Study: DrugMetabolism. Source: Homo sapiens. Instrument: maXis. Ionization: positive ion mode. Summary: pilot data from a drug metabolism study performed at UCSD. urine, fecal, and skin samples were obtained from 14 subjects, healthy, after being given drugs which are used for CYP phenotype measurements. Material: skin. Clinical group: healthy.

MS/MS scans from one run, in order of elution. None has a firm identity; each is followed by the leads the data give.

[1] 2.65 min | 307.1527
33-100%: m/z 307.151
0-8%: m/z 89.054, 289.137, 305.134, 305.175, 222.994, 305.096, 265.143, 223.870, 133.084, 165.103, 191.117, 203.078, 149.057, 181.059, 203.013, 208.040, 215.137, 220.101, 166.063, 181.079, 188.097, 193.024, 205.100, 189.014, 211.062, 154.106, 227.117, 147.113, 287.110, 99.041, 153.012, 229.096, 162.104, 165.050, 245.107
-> Ion formula probably C17H23O5+. A better scan would help confirm this.

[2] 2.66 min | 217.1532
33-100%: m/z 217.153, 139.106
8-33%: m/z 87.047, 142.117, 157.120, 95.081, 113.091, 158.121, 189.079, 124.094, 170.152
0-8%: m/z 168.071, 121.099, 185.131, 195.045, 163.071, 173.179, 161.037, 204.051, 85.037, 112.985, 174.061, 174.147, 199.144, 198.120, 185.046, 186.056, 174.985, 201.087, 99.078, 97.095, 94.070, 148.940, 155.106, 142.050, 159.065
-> Ion formula probably C10H21N2O3+. A better scan would help confirm this.

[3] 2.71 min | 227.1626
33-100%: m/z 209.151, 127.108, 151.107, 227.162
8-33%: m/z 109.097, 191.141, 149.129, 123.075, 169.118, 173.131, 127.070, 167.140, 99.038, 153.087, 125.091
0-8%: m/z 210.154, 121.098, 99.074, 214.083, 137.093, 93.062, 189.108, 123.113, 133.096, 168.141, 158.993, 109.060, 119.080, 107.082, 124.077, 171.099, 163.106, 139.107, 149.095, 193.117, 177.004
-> Composition C13H23O3+; not identified further. A better scan would help confirm this.

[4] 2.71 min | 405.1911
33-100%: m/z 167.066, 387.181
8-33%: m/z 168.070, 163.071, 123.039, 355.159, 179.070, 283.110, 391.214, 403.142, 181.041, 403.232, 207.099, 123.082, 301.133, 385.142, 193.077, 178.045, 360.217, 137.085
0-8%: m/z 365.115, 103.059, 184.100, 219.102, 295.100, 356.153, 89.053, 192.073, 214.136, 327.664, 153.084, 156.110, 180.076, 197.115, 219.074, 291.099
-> Composition C22H29O7+; not identified further. A better scan would help confirm this. Some main peaks are unassigned, so the spectrum may be mixed.

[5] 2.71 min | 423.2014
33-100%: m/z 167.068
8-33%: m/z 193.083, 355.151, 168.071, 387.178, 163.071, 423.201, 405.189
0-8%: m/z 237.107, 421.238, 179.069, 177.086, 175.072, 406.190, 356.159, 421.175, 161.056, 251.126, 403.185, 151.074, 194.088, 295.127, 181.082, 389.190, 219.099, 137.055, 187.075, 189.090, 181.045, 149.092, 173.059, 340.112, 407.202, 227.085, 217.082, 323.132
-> Tentatively 5,5'-Dimethoxysecoisolariciresinol, COc1cc(CC(CO)C(CO)Cc2cc(OC)c(O)c(OC)c2)cc(OC)c1O (C22H30O8, [M+H]+). Class: Dibenzylbutane lignans. Confidence 0.56.
Chance of each structure for C22H30O8 [M+H]+: 5,5'-Dimethoxysecoisolariciresinol, COc1cc(CC(CO)C(CO)Cc2cc(OC)c(O)c(OC)c2)cc(OC)c1O (0.56) | other (0.44)

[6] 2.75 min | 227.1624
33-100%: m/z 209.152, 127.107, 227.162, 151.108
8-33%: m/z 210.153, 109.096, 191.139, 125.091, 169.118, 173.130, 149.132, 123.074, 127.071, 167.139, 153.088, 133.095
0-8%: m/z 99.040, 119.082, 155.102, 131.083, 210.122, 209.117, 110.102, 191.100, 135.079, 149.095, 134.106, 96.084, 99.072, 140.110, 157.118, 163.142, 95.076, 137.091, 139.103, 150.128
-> Composition C13H23O3+; not identified further. A better scan would help confirm this.

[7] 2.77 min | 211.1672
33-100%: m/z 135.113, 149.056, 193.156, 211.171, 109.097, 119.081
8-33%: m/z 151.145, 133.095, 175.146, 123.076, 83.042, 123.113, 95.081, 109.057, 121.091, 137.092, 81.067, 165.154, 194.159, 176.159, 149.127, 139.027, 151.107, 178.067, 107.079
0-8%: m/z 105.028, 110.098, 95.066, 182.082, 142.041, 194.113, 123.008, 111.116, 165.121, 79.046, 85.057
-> Composition C13H23O2+; not identified further. A better scan would help confirm this. Some main peaks are unassigned, so the spectrum may be mixed.

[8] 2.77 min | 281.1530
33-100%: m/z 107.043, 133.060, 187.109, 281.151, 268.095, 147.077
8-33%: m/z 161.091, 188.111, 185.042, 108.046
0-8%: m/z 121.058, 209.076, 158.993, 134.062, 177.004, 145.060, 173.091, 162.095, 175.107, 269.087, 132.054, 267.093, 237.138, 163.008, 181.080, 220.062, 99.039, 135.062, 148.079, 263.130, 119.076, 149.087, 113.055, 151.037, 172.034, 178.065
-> Ion formula probably C19H21O2+. Another ion of the same compound would help confirm this. Some main peaks are unassigned, so the spectrum may be mixed.

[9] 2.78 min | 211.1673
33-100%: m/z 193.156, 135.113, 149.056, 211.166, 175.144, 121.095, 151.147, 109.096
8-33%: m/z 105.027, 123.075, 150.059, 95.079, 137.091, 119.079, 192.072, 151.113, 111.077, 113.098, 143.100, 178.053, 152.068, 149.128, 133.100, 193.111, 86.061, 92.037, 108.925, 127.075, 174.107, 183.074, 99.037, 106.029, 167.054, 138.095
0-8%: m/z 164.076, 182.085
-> Composition C13H23O2+; not identified further. A better scan would help confirm this.

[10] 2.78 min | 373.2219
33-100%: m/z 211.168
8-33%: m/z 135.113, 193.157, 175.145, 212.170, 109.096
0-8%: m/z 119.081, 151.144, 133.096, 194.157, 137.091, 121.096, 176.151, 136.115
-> Likely formula C19H32O7 ([M+H]+, ion C19H33O7+). A better scan would help confirm this. Confidence 0.74.

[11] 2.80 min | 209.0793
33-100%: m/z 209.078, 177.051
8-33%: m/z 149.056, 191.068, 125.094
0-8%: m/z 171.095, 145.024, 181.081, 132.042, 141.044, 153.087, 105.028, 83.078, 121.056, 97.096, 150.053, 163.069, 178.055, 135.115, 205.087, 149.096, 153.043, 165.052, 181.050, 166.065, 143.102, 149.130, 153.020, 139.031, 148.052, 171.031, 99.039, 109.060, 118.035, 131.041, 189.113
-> Main product ions: 191.068 C11H11O3+, 165.052 C9H9O3+, 125.094 C8H13O+. Ion formula probably C11H13O4+.

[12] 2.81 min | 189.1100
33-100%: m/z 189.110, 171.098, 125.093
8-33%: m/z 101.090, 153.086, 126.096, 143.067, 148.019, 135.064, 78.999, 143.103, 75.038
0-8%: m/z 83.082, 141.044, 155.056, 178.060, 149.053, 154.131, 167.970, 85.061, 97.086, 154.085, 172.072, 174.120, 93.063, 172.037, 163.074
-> Ion formula probably C9H17O4+. A better scan would help confirm this.

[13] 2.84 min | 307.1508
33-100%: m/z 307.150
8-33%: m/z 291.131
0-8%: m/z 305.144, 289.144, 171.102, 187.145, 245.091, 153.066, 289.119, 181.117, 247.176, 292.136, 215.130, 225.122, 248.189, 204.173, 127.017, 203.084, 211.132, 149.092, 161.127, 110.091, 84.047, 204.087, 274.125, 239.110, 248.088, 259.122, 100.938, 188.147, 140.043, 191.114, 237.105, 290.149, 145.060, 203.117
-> Ion formula probably C15H24NaO5+. A better scan would help confirm this.

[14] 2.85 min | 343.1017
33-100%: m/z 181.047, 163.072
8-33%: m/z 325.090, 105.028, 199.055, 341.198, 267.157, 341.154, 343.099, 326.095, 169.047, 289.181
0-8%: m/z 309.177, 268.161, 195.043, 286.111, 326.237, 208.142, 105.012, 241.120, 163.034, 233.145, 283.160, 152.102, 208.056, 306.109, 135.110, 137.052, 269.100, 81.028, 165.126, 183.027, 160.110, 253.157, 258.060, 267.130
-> Ion formula probably C15H19O9+. A better scan would help confirm this. Some main peaks are unassigned, so the spectrum may be mixed.

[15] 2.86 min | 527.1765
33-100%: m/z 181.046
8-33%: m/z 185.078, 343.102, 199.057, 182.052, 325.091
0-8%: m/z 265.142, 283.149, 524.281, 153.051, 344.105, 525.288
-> Composition C24H31O13+; not identified further. A better scan would help confirm this. Some main peaks are unassigned, so the spectrum may be mixed.
